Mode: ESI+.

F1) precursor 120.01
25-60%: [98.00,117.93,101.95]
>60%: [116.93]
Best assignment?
Likely inorganic or metal-containing ion. Confidence 0.65. It comes off at 69 s.

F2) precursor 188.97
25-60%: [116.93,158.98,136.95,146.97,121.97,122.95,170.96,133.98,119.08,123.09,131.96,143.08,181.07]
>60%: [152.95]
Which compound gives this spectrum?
Likely inorganic or metal-containing ion. Confidence 0.65. It comes off at 78 s.

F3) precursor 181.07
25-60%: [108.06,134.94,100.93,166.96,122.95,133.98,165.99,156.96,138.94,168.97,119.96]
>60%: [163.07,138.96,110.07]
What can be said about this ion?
Tentative composition C7H9N4O2+. It comes off at 75 s.

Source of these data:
Sample origin: Homo sapiens
Instrument: maXis
Sample: material: sputum; clinical group: cystic fibrosis; method: maXis qTOF, positive mode; extract: ethyl acetate then methanol
Data set: 4y longitudinal
Repository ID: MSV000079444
